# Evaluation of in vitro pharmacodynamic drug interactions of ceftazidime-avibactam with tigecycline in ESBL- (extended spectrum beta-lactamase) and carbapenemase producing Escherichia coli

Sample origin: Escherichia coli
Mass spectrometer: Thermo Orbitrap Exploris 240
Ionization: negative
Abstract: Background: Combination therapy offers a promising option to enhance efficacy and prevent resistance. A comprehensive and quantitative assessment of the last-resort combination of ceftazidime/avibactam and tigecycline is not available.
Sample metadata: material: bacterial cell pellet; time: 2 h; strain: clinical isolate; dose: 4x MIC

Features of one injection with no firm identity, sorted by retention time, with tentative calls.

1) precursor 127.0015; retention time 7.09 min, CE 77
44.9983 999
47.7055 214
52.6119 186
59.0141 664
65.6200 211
Probably not a sample metabolite as such: salt cluster ion, C3H4O4Na-.

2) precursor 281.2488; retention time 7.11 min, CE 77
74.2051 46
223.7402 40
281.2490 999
Composition C18H33O2-; not identified further. This scan alone may not settle the call.

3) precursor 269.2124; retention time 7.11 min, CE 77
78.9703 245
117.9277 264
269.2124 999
Ion formula probably C16H29O3-. This scan alone may not settle the call.

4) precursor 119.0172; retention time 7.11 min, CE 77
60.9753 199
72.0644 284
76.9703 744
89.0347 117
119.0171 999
Ion formula probably C4H7O2S-. The spectrum may be mixed.
Peak formulas, by exact mass: 60.9753 CHOS- (loss of C3H6O); 76.9703 CHO2S- (loss of C3H6); 119.0171 precursor

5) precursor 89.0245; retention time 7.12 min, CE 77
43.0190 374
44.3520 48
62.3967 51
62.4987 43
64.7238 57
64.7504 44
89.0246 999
Composition C3H5O3-; not identified further. This scan alone may not settle the call.
Peak formulas, by exact mass: 43.0190 C2H3O- (loss of CH2O2); 89.0246 precursor

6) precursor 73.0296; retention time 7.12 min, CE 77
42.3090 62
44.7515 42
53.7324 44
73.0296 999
Composition C3H5O2-; not identified further. This scan alone may not settle the call.

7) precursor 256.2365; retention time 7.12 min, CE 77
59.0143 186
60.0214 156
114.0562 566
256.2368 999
Ion formula probably C16H31O2-. The selected precursor is its M+1 isotope peak.

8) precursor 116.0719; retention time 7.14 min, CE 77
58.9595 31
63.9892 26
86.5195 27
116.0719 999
Composition C5H10NO2-; not identified further. This scan alone may not settle the call.

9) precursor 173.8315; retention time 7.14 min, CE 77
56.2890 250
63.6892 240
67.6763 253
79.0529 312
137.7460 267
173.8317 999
Likely inorganic or metal-containing ion. This scan alone may not settle the call.

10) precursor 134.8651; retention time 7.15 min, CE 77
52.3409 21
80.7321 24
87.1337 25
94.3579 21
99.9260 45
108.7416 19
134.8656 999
Likely inorganic or metal-containing ion. This scan alone may not settle the call. The spectrum may be mixed.

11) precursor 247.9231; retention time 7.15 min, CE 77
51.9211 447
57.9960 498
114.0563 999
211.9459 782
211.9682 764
Likely inorganic or metal-containing ion. This scan alone may not settle the call.

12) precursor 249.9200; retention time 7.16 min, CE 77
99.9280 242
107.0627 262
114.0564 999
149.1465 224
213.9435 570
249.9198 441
Neutral losses: HCl to 213.9435. Formula: undetermined. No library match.

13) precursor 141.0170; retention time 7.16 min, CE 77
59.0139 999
Ion formula probably C4H6NaO4-. Another ion of the same compound would help confirm this.
Peak formulas, by exact mass: 59.0139 C2H3O2- (loss of C2H3NaO2)

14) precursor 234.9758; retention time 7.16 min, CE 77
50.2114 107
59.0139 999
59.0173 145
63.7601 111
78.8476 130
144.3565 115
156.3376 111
Likely inorganic or metal-containing ion. This scan alone may not settle the call.

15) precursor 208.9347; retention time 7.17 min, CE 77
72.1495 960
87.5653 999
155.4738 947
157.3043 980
Likely inorganic or metal-containing ion. This scan alone may not settle the call.

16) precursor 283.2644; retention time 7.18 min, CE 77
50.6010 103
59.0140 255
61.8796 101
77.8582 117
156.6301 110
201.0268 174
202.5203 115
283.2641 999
C18H35O2-; most likely C18H36O2 as [M-H]-. No structure assigned.

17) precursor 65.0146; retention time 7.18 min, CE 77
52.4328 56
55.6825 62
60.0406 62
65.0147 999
Composition C3HN2-; not identified further. Another ion of the same compound would help confirm this.

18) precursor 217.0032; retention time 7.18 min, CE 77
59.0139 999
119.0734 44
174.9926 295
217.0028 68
Neutral losses: C2H2O to 174.9926. Formula candidates: C4H11O6P2- 0.11. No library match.

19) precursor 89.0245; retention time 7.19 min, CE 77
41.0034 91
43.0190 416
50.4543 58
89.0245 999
Composition C3H5O3-; not identified further.
Peak formulas, by exact mass: 41.0034 C2HO- (loss of CH4O2); 43.0190 C2H3O- (loss of CH2O2); 89.0245 precursor
